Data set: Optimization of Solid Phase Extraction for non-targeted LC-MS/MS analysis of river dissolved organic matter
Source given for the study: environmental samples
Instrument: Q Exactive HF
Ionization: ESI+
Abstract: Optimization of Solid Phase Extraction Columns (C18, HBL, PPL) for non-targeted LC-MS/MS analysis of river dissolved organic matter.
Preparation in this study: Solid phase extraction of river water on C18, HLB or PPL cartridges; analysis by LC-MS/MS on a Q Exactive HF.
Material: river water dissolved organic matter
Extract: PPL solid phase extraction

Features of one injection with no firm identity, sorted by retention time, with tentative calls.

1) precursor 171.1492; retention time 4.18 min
55.0550 / 280 C4H7+, 72.0450 / 986 C3H6NO+ (C6H13N lost), 83.0860 / 507 C6H11+ (C3H8N2O lost), 89.0714 / 1000 C3H9N2O+ (C6H10 lost), 107.0855 / 57 C8H11+ (CH8N2O lost), 125.0965 / 55 C8H13O+ (CH6N2 lost), 128.0621 / 43, 143.0854 / 90, 148.9768 / 42, 156.0939 / 107, 171.1492 / 925 C9H19N2O+ precursor
Call: Ion C9H19N2O+, likely [M+H]+ of C9H18N2O; structure open. Confidence 0.89.
Chance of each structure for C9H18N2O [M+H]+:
- 3-Cyclohexyl-1,1-dimethylurea, CN(C)C(=O)NC1CCCCC1: 0.23
- none of these: 0.77

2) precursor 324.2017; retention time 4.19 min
57.0342 / 60 C3H5O+, 59.0498 / 1000 C3H7O+, 69.0705 / 46 C5H9+, 75.0445 / 42 C3H7O2+, 97.0652 / 92 C6H9O+, 115.0756 / 509 C6H11O2+, 117.0549 / 779 C5H9O3+
Call: Ion C14H30NO7+, likely [M+NH4]+ of C14H26O7; structure open. Confidence 0.82.

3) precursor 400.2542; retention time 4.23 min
57.0706 / 67 C4H9+, 59.0499 / 87 C3H7O+, 74.0971 / 501, 87.0444 / 143 C4H7O2+, 89.0603 / 46 C4H9O2+, 103.0394 / 1000 C4H7O3+, 107.0857 / 50 C8H11+, 119.0859 / 43 C9H11+, 163.0963 / 58 C7H15O4+, 197.1334 / 42 C15H17+, 203.1060 / 45 C13H15O2+, 218.8783 / 172, 268.2666 / 47, 291.1213 / 43, 347.1089 / 61
Call: Ion formula probably C17H38NO9+. Confidence 0.88.

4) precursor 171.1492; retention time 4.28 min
55.0548 / 129 C4H7+, 72.0450 / 969 C3H6NO+ (C6H13N lost), 83.0861 / 256 C6H11+ (C3H8N2O lost), 89.0714 / 1000 C3H9N2O+ (C6H10 lost), 128.0625 / 46, 143.0860 / 114, 156.0936 / 101, 171.1492 / 866 C9H19N2O+ precursor
Call: Ion C9H19N2O+, likely [M+H]+ of C9H18N2O; structure open. Confidence 0.89.
Chance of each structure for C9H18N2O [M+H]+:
- 3-Cyclohexyl-1,1-dimethylurea, CN(C)C(=O)NC1CCCCC1: 0.24
- none of these: 0.76

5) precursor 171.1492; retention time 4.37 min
55.0549 / 78 C4H7+, 72.0450 / 1000 C3H6NO+ (C6H13N lost), 83.0860 / 282 C6H11+ (C3H8N2O lost), 89.0714 / 990 C3H9N2O+ (C6H10 lost), 128.0622 / 43, 143.0856 / 96, 148.9775 / 55, 156.0936 / 130, 171.1492 / 840 C9H19N2O+ precursor
Call: Ion C9H19N2O+, likely [M+H]+ of C9H18N2O; structure open. Confidence 0.89.
Chance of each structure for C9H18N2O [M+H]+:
- 3-Cyclohexyl-1,1-dimethylurea, CN(C)C(=O)NC1CCCCC1: 0.23
- none of these: 0.77

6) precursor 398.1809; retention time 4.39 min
57.0705 / 82 C4H9+, 60.9850 / 48, 74.0971 / 1000 C4H12N+, 135.0801 / 69 C9H11O+, 173.0956 / 55 C12H13O+, 209.9420 / 53, 213.1272 / 69 C15H17O+, 218.9407 / 210, 227.1431 / 79 C16H19O+, 257.1172 / 78 C16H17O3+, 271.1326 / 102 C17H19O3+, 276.2113 / 55, 289.1092 / 54, 299.1281 / 72 C18H19O4+ (CH9NO4 lost), 303.3312 / 79, 317.1380 / 123 C18H21O5+ (CH7NO3 lost), 335.1501 / 77 C18H23O6+ (CH5NO2 lost), 345.1337 / 96 C19H21O6+ (2 H2O + NH3 lost), 363.1422 / 97
Call: Ion formula probably C19H28NO8+. Confidence 0.68.

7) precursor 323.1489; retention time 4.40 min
59.0498 / 1000 C3H7O+, 83.0495 / 47 C5H7O+, 87.0446 / 85 C4H7O2+, 103.0756 / 111 C5H11O2+, 109.0650 / 40 C7H9O+, 117.0549 / 91 C5H9O3+, 119.0857 / 40 C9H11+, 123.0802 / 42 C8H11O+, 131.0705 / 267 C6H11O3+, 145.1010 / 54 C11H13+, 171.1173 / 44 C13H15+, 175.1115 / 42 C12H15O+, 189.0899 / 54, 199.1119 / 50 C14H15O+, 203.1063 / 57 C13H15O2+, 217.1220 / 65 C14H17O2+, 259.1326 / 88 C16H19O3+ (CH2O2 + H2O lost), 305.1398 / 43
Call: Ion C17H23O6+, likely [M+H]+ of C17H22O6; structure open. Confidence 0.79.

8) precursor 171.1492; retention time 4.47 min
55.0549 / 120 C4H7+, 72.0450 / 875 C3H6NO+ (C6H13N lost), 83.0861 / 278 C6H11+ (C3H8N2O lost), 89.0714 / 1000 C3H9N2O+ (C6H10 lost), 143.0857 / 73, 156.0936 / 86, 171.1492 / 762 C9H19N2O+ precursor
Call: Ion C9H19N2O+, likely [M+H]+ of C9H18N2O; structure open. Confidence 0.89.
Chance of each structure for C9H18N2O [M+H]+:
- 3-Cyclohexyl-1,1-dimethylurea, CN(C)C(=O)NC1CCCCC1: 0.24
- none of these: 0.76

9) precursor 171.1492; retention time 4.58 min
55.0548 / 128 C4H7+, 72.0450 / 887 C3H6NO+ (C6H13N lost), 83.0861 / 259 C6H11+ (C3H8N2O lost), 89.0714 / 1000 C3H9N2O+ (C6H10 lost), 143.0857 / 85, 148.9764 / 42, 156.0934 / 141, 171.1493 / 901 C9H19N2O+ precursor
Call: Ion C9H19N2O+, likely [M+H]+ of C9H18N2O; structure open. Confidence 0.89.
Chance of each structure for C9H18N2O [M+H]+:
- 3-Cyclohexyl-1,1-dimethylurea, CN(C)C(=O)NC1CCCCC1: 0.24
- none of these: 0.76

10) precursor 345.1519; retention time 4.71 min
273.1308 / 1000 C11H22NaO6+ (C3H4O2 lost), 273.1670 / 633 C12H26NaO5+ (C2O3 lost), 287.1466 / 41 C12H24NaO6+ (C2H2O2 lost), 345.1508 / 891 C14H26NaO8+ precursor
Call: Ion C14H26NaO8+, likely [M+Na]+ of C14H26O8; structure open. Confidence 0.83.
Chance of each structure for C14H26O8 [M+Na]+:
- C=COCCOCCOCCOCCOCCOCC(=O)O: 0.08
- O=CCCOCCOCCOCCOCCOCCC(=O)O: 0.08
- none of these: 0.84

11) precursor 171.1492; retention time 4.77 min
55.0549 / 107 C4H7+, 72.0450 / 944 C3H6NO+ (C6H13N lost), 83.0861 / 283 C6H11+ (C3H8N2O lost), 89.0714 / 1000 C3H9N2O+ (C6H10 lost), 143.0857 / 87, 148.9769 / 57, 156.0933 / 99, 171.1492 / 865 C9H19N2O+ precursor
Call: Ion C9H19N2O+, likely [M+H]+ of C9H18N2O; structure open. Confidence 0.90.
Chance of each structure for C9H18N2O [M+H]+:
- 3-Cyclohexyl-1,1-dimethylurea, CN(C)C(=O)NC1CCCCC1: 0.24
- none of these: 0.76

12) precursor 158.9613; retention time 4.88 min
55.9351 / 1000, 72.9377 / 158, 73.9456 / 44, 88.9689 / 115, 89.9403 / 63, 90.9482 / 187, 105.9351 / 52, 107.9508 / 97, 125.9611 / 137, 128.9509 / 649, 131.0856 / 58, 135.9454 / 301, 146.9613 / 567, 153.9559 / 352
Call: Likely inorganic or metal-containing ion. Confidence 0.80.

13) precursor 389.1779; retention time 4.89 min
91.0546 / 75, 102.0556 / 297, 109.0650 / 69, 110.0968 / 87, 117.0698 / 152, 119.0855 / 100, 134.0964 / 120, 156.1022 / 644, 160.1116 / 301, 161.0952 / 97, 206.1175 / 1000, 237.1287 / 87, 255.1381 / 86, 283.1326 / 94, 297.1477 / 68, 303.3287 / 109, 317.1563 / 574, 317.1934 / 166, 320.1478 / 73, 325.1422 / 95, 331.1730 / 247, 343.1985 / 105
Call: Ion formula probably C16H30NaO9+. This scan alone may not settle the call. Some main peaks are unassigned, so the spectrum may be mixed.

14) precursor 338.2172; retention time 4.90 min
59.0498 / 1000 C3H7O+, 103.0757 / 225 C5H11O2+, 115.0753 / 102 C6H11O2+, 131.0703 / 600 C6H11O3+
Call: Ion formula probably C15H32NO7+. Confidence 0.75.

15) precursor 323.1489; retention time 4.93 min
59.0498 / 1000 C3H7O+, 95.0856 / 81 C7H11+, 103.0390 / 144 C4H7O3+, 103.0754 / 88 C5H11O2+, 119.0854 / 71 C9H11+, 131.0704 / 235 C6H11O3+, 131.0854 / 86 C10H11+, 133.1009 / 71 C10H13+, 147.1168 / 75 C11H15+, 157.1006 / 87 C12H13+, 159.1167 / 78 C12H15+, 173.0958 / 96 C12H13O+, 189.1271 / 109 C13H17O+, 203.1063 / 109 C13H15O2+, 213.1266 / 78, 217.1216 / 104, 221.0655 / 116, 231.1376 / 109 C15H19O2+ (C2H4O4 lost), 259.1317 / 124, 287.1277 / 71 C17H19O4+ (2 H2O lost), 305.1381 / 94 C17H21O5+ (H2O lost), 323.1496 / 74 C17H23O6+ precursor
Call: Ion C17H23O6+, likely [M+H]+ of C17H22O6; structure open. Confidence 0.83.

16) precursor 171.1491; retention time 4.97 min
55.0549 / 136 C4H7+, 69.0704 / 52 C5H9+, 72.0450 / 824 C3H6NO+ (C6H13N lost), 83.0861 / 295 C6H11+ (C3H8N2O lost), 89.0714 / 1000 C3H9N2O+ (C6H10 lost), 143.0853 / 75, 148.9773 / 43, 156.0934 / 89, 171.1491 / 816 C9H19N2O+ precursor
Call: Ion C9H19N2O+, likely [M+H]+ of C9H18N2O; structure open. Confidence 0.89.
Chance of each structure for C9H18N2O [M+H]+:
- 3-Cyclohexyl-1,1-dimethylurea, CN(C)C(=O)NC1CCCCC1: 0.24
- none of these: 0.76

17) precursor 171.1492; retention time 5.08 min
55.0549 / 123 C4H7+, 72.0450 / 900 C3H6NO+ (C6H13N lost), 83.0861 / 288 C6H11+ (C3H8N2O lost), 89.0715 / 1000 C3H9N2O+ (C6H10 lost), 128.0629 / 43, 143.0855 / 103, 148.9772 / 42, 156.0925 / 87, 171.1493 / 932 C9H19N2O+ precursor
Call: Ion C9H19N2O+, likely [M+H]+ of C9H18N2O; structure open. Confidence 0.89.
Chance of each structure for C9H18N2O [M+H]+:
- 3-Cyclohexyl-1,1-dimethylurea, CN(C)C(=O)NC1CCCCC1: 0.24
- none of these: 0.76

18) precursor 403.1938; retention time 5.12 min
218.9349 / 74, 273.1674 / 54 C12H26NaO5+, 331.1727 / 1000 C14H28NaO7+ (C3H4O2 lost), 345.1892 / 123 C15H30NaO7+ (C2H2O2 lost), 403.1940 / 911 C17H32NaO9+ precursor
Call: Ion C17H32NaO9+, likely [M+Na]+ of C17H32O9; structure open. Confidence 0.79.
Chance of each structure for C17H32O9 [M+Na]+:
- C=CCOCCOCCOCCOCCOCCOCCOCC(=O)O: 0.21
- C=COCCOCCOCCOCCOCCOCCOCCC(=O)O: 0.13
- C=CC(=O)OCCOCCOCCOCCOCCOCCOCCO: 0.04
- none of these: 0.62

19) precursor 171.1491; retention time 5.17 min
55.0550 / 127 C4H7+, 72.0450 / 812 C3H6NO+ (C6H13N lost), 83.0861 / 239 C6H11+ (C3H8N2O lost), 89.0714 / 1000 C3H9N2O+ (C6H10 lost), 128.0621 / 52, 143.0859 / 88, 148.9773 / 48, 156.0940 / 84, 171.1493 / 809 C9H19N2O+ precursor
Call: Ion C9H19N2O+, likely [M+H]+ of C9H18N2O; structure open. Confidence 0.89.
Chance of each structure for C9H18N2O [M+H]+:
- 3-Cyclohexyl-1,1-dimethylurea, CN(C)C(=O)NC1CCCCC1: 0.24
- none of these: 0.76

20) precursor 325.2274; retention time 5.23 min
69.0706 / 50 C5H9+, 84.0814 / 193 C5H10N+, 86.0969 / 1000 C5H12N+, 91.0546 / 776 C7H7+, 93.0702 / 60 C7H9+, 109.0446 / 53, 119.0856 / 53 C9H11+, 149.0950 / 50, 157.1016 / 51 C12H13+, 159.1166 / 67 C12H15+, 169.1007 / 53 C13H13+, 171.1167 / 74 C13H15+, 173.0962 / 83 C12H13O+, 183.1175 / 56 C14H15+, 185.1319 / 66 C14H17+, 187.1119 / 53 C13H15O+, 215.1421 / 49, 217.1205 / 54, 219.7722 / 138, 233.1655 / 340 C14H21N2O+ (C7H8 lost), 247.1322 / 55, 325.2262 / 104 C21H29N2O+ precursor
Call: Likely Denatonium, CC[N+](CC)(CC(=O)Nc1c(C)cccc1C)Cc1ccccc1 or a close isomer (C21H29N2O, [M]+). Confidence 0.76.
Chance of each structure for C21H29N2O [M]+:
- Denatonium, CC[N+](CC)(CC(=O)Nc1c(C)cccc1C)Cc1ccccc1: 0.43
- none of these: 0.57

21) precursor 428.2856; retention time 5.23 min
59.0498 / 1000 C3H7O+, 74.0970 / 880, 103.0394 / 775 C4H7O3+, 103.0759 / 89 C5H11O2+, 108.8591 / 65, 117.0550 / 370 C5H9O3+, 117.0916 / 62 C6H13O2+, 131.0704 / 111 C6H11O3+, 173.0958 / 62 C12H13O+, 206.1251 / 58, 207.9073 / 66, 214.8705 / 56, 217.9091 / 216, 256.1818 / 59, 285.1140 / 62, 303.3328 / 85
Call: Ion formula probably C19H42NO9+. Likely class: Carboxylic acids and derivatives. Confidence 0.89.

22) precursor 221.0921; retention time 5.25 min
56.0502 / 1000 C3H6N+, 73.0475 / 119, 91.0581 / 167, 92.0500 / 179 C6H6N+, 102.0553 / 82 C4H8NO2+, 119.0856 / 60 C9H11+, 120.0446 / 62 C7H6NO+, 133.1013 / 54 C10H13+ (CN2O3 lost), 161.0961 / 72, 161.1321 / 49, 175.1115 / 62, 203.1064 / 42, 221.0912 / 211 C11H13N2O3+ precursor
Call: Ion C11H13N2O3+, likely [M+H]+ of C11H12N2O3; structure open. Confidence 0.87.
Chance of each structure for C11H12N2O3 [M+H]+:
- 1-(phenylcarbamoyl)azetidine-2-carboxylic acid, O=C(O)C1CCN1C(=O)Nc1ccccc1: 0.15
- none of these: 0.85
